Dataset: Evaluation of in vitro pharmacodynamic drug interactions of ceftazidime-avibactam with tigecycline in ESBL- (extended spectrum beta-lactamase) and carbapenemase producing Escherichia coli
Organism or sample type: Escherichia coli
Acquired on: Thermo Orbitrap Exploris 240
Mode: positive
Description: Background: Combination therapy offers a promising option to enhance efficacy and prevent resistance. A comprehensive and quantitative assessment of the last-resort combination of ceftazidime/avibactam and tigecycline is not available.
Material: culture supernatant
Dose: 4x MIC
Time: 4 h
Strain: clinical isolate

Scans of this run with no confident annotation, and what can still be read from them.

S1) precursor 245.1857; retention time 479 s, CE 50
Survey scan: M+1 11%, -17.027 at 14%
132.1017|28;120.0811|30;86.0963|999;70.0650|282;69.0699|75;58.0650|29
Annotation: Tentatively H-Leu-Ile-OH, CCC(C)C(NC(=O)C(N)CC(C)C)C(=O)O or a related isomer (C12H24N2O3, [M+H]+). Confidence 0.57.
Peaks: 86.0963 C5H12N+; 70.0650 C4H8N+; 69.0699 C5H9+

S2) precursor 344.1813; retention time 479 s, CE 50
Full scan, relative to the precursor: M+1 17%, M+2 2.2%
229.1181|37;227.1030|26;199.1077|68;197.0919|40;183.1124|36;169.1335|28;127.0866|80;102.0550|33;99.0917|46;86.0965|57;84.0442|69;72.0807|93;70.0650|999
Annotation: Tentatively Pro-Glu-Val, CC(C)C(NC(=O)C(CCC(=O)O)NC(=O)C1CCCN1)C(=O)O or a related isomer (C15H25N3O6, [M+H]+). Confidence 0.57.
Peaks: 199.1077 C9H15N2O3+; 127.0866 C6H11N2O+; 99.0917 C5H11N2+; 86.0965 C5H12N+; 84.0442 C4H6NO+; 72.0807 C4H10N+; 70.0650 C4H8N+
Candidates for C15H25N3O6 [M+H]+, with the chance of each: Pro-Glu-Val, CC(C)C(NC(=O)C(CCC(=O)O)NC(=O)C1CCCN1)C(=O)O: 0.57; other: 0.43

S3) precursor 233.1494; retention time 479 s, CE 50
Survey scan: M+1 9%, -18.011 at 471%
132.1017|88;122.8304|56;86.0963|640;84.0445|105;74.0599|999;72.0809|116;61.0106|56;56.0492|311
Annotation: C10H21N2O4+; most likely C10H20N2O4 as [M+H]+. No structure assigned. Confidence 0.96.
Peaks: 132.1017 C6H14NO2+; 86.0963 C5H12N+; 84.0445 C4H6NO+; 74.0599 C3H8NO+; 72.0809 C4H10N+; 56.0492 C3H6N+
Candidates for C10H20N2O4 [M+H]+, with the chance of each: Threonylleucine, CC(C)CC(NC(=O)C(N)C(C)O)C(=O)O: 0.30; Thr-Ile, CCC(C)C(NC(=O)C(N)C(C)O)C(=O)O: 0.10; other: 0.60

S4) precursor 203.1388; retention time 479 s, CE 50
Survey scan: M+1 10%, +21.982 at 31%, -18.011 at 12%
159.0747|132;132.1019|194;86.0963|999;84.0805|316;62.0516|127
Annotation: C9H19N2O3+; most likely C9H18N2O3 as [M+H]+. No structure assigned. Class: Carboxylic acids and derivatives. Confidence 0.83.
Peaks: 132.1019 C6H14NO2+ (loss of C3H5NO); 86.0963 C5H12N+; 84.0805 C5H10N+
Candidates for C9H18N2O3 [M+H]+, with the chance of each: Ala-Ile, CCC(C)C(NC(=O)C(C)N)C(=O)O: 0.42; Ala-Leu, CC(C)CC(NC(=O)C(C)N)C(=O)O: 0.06; other: 0.52

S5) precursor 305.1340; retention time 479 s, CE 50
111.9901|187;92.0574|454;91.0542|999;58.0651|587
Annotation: C12H21N2O7+; most likely C12H20N2O7 as [M+H]+. No structure assigned. This scan alone may not settle the call. Confidence 0.84.
Peaks: 111.9901 C3N2O3+•; 91.0542 C7H7+; 58.0651 C3H8N+
Candidates for C12H20N2O7 [M+H]+, with the chance of each: OCC(O)C(O)Cc1cncc(C(O)C(O)C(O)CO)n1: 0.21; Deoxyfructosazine, OCC(O)C(O)Cc1cnc(C(O)C(O)C(O)CO)cn1: 0.16; OCC(O)CC(O)c1cnc(C(O)C(O)C(O)CO)cn1: 0.04; CC(O)C(O)C(O)c1cnc(C(O)C(O)C(O)CO)cn1: 0.03; other: 0.56

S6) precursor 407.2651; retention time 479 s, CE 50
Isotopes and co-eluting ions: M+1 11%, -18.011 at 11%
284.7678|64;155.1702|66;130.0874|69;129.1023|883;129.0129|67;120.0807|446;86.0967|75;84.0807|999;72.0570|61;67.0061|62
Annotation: Tentatively Lys-Phe-Leu, CC(C)CC(NC(=O)C(Cc1ccccc1)NC(=O)C(N)CCCCN)C(=O)O or a related isomer (C21H34N4O4, [M+H]+). Confidence 0.53.
Peaks: 129.1023 C6H13N2O+; 120.0807 C8H10N+; 86.0967 C5H12N+; 84.0807 C5H10N+
Candidates for C21H34N4O4 [M+H]+, with the chance of each: Lys-Phe-Leu, CC(C)CC(NC(=O)C(Cc1ccccc1)NC(=O)C(N)CCCCN)C(=O)O: 0.08; Lys-Phe-Ile, CCC(C)C(NC(=O)C(Cc1ccccc1)NC(=O)C(N)CCCCN)C(=O)O: 0.05; other: 0.87

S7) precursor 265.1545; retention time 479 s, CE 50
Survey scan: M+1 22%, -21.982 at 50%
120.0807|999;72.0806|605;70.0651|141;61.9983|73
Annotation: C14H21N2O3+; most likely C14H20N2O3 as [M+H]+. No structure assigned. Class: Carboxylic acids and derivatives. Confidence 0.83.
Peaks: 120.0807 C8H10N+; 72.0806 C4H10N+; 70.0651 C4H8N+
Candidates for C14H20N2O3 [M+H]+, with the chance of each: Valylphenylalanine, CC(C)C(N)C(=O)NC(Cc1ccccc1)C(=O)O: 0.22; Phenylalanylvaline, CC(C)C(NC(=O)C(N)Cc1ccccc1)C(=O)O: 0.05; other: 0.73

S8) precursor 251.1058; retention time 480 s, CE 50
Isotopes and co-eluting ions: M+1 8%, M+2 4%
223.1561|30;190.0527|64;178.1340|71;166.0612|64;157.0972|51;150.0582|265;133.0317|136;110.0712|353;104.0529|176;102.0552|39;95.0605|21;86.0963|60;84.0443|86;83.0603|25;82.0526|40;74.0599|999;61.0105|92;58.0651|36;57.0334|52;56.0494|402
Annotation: [M+H]+ of C9H18N2O4S; probably Thr-Met, CSCCC(NC(=O)C(N)C(C)O)C(=O)O or a near isomer. Class: Carboxylic acids and derivatives. Confidence 0.76.
Peaks: 190.0527 C7H12NO3S+ (loss of C2H7NO); 157.0972 C7H13N2O2+ (loss of C2H6O2S); 150.0582 C5H12NO2S+; 133.0317 C5H9O2S+; 104.0529 C4H10NS+; 86.0963 C5H12N+; 84.0443 C4H6NO+; 74.0599 C3H8NO+; 61.0105 C2H5S+; 57.0334 C3H5O+; 56.0494 C3H6N+
Candidates for C9H18N2O4S [M+H]+, with the chance of each: Thr-Met, CSCCC(NC(=O)C(N)C(C)O)C(=O)O: 0.76; other: 0.24

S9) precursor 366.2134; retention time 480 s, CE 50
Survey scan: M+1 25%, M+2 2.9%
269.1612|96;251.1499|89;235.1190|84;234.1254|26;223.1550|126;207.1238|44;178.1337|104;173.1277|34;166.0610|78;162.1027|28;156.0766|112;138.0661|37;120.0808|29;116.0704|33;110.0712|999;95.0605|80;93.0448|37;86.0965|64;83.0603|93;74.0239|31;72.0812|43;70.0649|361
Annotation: Tentatively CCC(C)C(NC(=O)C(Cc1cnc[nH]1)NC(=O)C1CCCN1)C(=O)O or a related isomer (C17H27N5O4, [M+H]+). Confidence 0.51.
Peaks: 269.1612 C12H21N4O3+ (loss of C5H7NO); 251.1499 C12H19N4O2+; 235.1190 C11H15N4O2+; 223.1550 C11H19N4O+; 207.1238 C10H15N4O+; 178.1337 C10H16N3+; 166.0610 C7H8N3O2+; 156.0766 C6H10N3O2+; 110.0712 C5H8N3+; 95.0605 C5H7N2+; 86.0965 C5H12N+; 83.0603 C4H7N2+; 72.0812 C4H10N+; 70.0649 C4H8N+
Candidates for C17H27N5O4 [M+H]+, with the chance of each: CC(C)CC(NC(=O)C(Cc1cnc[nH]1)NC(=O)C1CCCN1)C(=O)O: 0.29; CCC(C)C(NC(=O)C(Cc1cnc[nH]1)NC(=O)C1CCCN1)C(=O)O: 0.14; other: 0.57

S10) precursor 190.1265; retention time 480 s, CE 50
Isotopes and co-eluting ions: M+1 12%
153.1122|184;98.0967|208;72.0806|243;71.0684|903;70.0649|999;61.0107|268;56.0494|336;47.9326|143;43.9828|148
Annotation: C9H20NOS+; most likely C9H19NOS as [M+H]+. No structure assigned. Confidence 0.72.
Peaks: 98.0967 C6H12N+ (loss of C3H8OS); 72.0806 C4H10N+; 70.0649 C4H8N+; 61.0107 C2H5S+; 56.0494 C3H6N+

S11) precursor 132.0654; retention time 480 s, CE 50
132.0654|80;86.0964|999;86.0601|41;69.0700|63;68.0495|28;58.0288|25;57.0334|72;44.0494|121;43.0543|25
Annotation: Composition C5H10NO3+; not identified further. Some main peaks are unassigned, so the spectrum may be mixed. The spectrum may be mixed.

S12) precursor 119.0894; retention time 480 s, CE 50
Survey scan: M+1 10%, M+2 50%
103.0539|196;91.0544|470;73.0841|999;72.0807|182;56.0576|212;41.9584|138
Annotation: Neutral losses: CH2O2 to 73.0841. No confident formula. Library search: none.

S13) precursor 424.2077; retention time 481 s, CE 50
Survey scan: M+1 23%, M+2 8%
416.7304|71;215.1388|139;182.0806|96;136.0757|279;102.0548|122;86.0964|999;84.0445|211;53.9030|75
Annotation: Tentatively Ile-Glu-Tyr, CCC(C)C(N)C(=O)NC(CCC(=O)O)C(=O)NC(Cc1ccc(O)cc1)C(=O)O or a related isomer (C20H29N3O7, [M+H]+). Confidence 0.53.
Peaks: 215.1388 C10H19N2O3+; 182.0806 C9H12NO3+; 136.0757 C8H10NO+; 102.0548 C4H8NO2+; 86.0964 C5H12N+; 84.0445 C4H6NO+
Candidates for C20H29N3O7 [M+H]+, with the chance of each: Ile-Glu-Tyr, CCC(C)C(N)C(=O)NC(CCC(=O)O)C(=O)NC(Cc1ccc(O)cc1)C(=O)O: 0.32; Leu-Glu-Tyr, CC(C)CC(N)C(=O)NC(CCC(=O)O)C(=O)NC(Cc1ccc(O)cc1)C(=O)O: 0.05; other: 0.63

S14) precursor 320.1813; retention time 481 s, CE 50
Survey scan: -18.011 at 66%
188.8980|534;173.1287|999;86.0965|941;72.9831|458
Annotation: C13H26N3O6+; most likely C13H25N3O6 as [M+H]+. No structure assigned. This scan alone may not settle the call. Confidence 0.93.
Peaks: 173.1287 C8H17N2O2+; 86.0965 C5H12N+
Candidates for C13H25N3O6 [M+H]+, with the chance of each: Ser-Leu-Thr, CC(C)CC(NC(=O)C(N)CO)C(=O)NC(C(=O)O)C(C)O: 0.12; Ser-Ile-Thr, CCC(C)C(NC(=O)C(N)CO)C(=O)NC(C(=O)O)C(C)O: 0.10; other: 0.78

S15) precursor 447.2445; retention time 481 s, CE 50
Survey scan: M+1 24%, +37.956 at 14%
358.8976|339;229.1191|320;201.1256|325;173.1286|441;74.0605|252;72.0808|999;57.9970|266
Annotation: C19H35N4O8+; most likely C19H34N4O8 as [M+H]+. No structure assigned. This scan alone may not settle the call. Confidence 0.93.
Peaks: 229.1191 C10H17N2O4+; 201.1256 C12H15N3+•; 173.1286 C8H17N2O2+; 74.0605 C3H8NO+; 72.0808 C4H10N+

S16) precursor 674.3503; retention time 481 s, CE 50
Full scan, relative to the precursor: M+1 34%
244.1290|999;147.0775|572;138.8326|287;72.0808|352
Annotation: Tentatively CC(N)C(=O)NC(C(=O)N1CCCC1C(=O)NC(Cc1ccc(O)cc1)C(=O)N1CCCC1C(=O)NC(CCC(N)=O)C(=O)O)C(C)C or a related isomer (C32H47N7O9, [M+H]+). This scan alone may not settle the call. Confidence 0.51.
Peaks: 244.1290 C10H18N3O4+; 72.0808 C4H10N+
Candidates for C32H47N7O9 [M+H]+, with the chance of each: CC(N)C(=O)NC(C(=O)N1CCCC1C(=O)NC(Cc1ccc(O)cc1)C(=O)N1CCCC1C(=O)NC(CCC(N)=O)C(=O)O)C(C)C: 0.27; other: 0.73

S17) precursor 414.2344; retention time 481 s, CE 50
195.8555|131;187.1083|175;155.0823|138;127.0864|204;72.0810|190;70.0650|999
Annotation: Tentatively CC(N)C(=O)NC(C(=O)NCC(=O)N1CCCC1C(=O)NC(C)C(=O)O)C(C)C or a related isomer (C18H31N5O6, [M+H]+). Class: Polypeptides. Confidence 0.51.
Peaks: 187.1083 C8H15N2O3+; 155.0823 C7H11N2O2+; 127.0864 C6H11N2O+; 72.0810 C4H10N+; 70.0650 C4H8N+
Candidates for C18H31N5O6 [M+H]+, with the chance of each: CC(N)C(=O)NC(C(=O)NCC(=O)N1CCCC1C(=O)NC(C)C(=O)O)C(C)C: 0.39; CC(NC(=O)C1CCCN1C(=O)CNC(=O)C(C)NC(=O)C(N)C(C)C)C(=O)O (in silico): 0.03; other: 0.58

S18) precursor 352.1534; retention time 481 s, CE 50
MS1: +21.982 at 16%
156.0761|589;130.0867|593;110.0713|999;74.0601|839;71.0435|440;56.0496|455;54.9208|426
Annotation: C13H26N3O6S+; most likely C13H25N3O6S as [M+H]+. No structure assigned. This scan alone may not settle the call. Confidence 0.90.
Peaks: 156.0761 C6H10N3O2+; 130.0867 C6H12NO2+; 110.0713 C5H8N3+; 74.0601 C3H8NO+; 56.0496 C3H6N+
Candidates for C13H25N3O6S [M+H]+, with the chance of each: Thr-Thr-Met, CSCCC(NC(=O)C(NC(=O)C(N)C(C)O)C(C)O)C(=O)O: 0.47; other: 0.53

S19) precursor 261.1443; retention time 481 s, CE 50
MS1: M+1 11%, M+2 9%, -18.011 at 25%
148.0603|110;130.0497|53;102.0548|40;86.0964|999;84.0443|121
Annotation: [M+H]+ of C11H20N2O5; probably Leu-Glu, CC(C)CC(N)C(=O)NC(CCC(=O)O)C(=O)O or a near isomer. Class: Carboxylic acids and derivatives. Confidence 0.88.
Peaks: 148.0603 C5H10NO4+; 130.0497 C5H8NO3+; 86.0964 C5H12N+; 84.0443 C4H6NO+
Candidates for C11H20N2O5 [M+H]+, with the chance of each: Leu-Glu, CC(C)CC(N)C(=O)NC(CCC(=O)O)C(=O)O: 0.88; other: 0.12

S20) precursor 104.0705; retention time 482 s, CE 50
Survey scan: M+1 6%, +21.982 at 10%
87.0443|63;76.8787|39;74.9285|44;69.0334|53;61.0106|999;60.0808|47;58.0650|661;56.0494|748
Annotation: C4H10NO2+; most likely C4H9NO2 as [M+H]+. No structure assigned. Confidence 0.94.
Peaks: 87.0443 C4H7O2+ (loss of NH3); 69.0334 C4H5O+ (loss of H2O + NH3); 60.0808 C3H10N+ (loss of CO2); 58.0650 C3H8N+ (loss of CH2O2); 56.0494 C3H6N+ (loss of CH4O2)
Candidates for C4H9NO2 [M+H]+, with the chance of each: 2-aminobutyric acid, CCC(N)C(=O)O: 0.05; N-Ethylglycine, CCNCC(=O)O: 0.03; Dimethylglycine, CN(C)CC(=O)O: 0.03; other: 0.89

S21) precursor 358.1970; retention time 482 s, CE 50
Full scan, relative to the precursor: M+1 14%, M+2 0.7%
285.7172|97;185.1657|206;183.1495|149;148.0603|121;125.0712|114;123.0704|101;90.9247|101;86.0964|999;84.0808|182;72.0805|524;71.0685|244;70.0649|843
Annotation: Tentatively Pro-Glu-Ile, CCC(C)C(NC(=O)C(CCC(=O)O)NC(=O)C1CCCN1)C(=O)O or a related isomer (C16H27N3O6, [M+H]+). Confidence 0.51.
Peaks: 185.1657 C10H21N2O+; 183.1495 C10H19N2O+; 148.0603 C5H10NO4+; 125.0712 C6H9N2O+; 86.0964 C5H12N+; 84.0808 C5H10N+; 72.0805 C4H10N+; 70.0649 C4H8N+

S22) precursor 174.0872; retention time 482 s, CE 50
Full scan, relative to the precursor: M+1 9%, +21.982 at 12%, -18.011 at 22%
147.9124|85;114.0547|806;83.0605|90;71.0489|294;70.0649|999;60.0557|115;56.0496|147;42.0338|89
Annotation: Tentatively 2-oxoarginine, N=C(N)NCCCC(=O)C(=O)O (C6H11N3O3, [M+H]+). Confidence 0.68.
Peaks: 114.0547 C5H8NO2+ (loss of CH4N2O); 83.0605 C4H7N2+ (loss of C2H5NO3); 71.0489 C4H7O+; 70.0649 C4H8N+; 56.0496 C3H6N+; 42.0338 C2H4N+
Candidates for C6H11N3O3 [M+H]+, with the chance of each: 2-oxoarginine, N=C(N)NCCCC(=O)C(=O)O: 0.68; other: 0.32
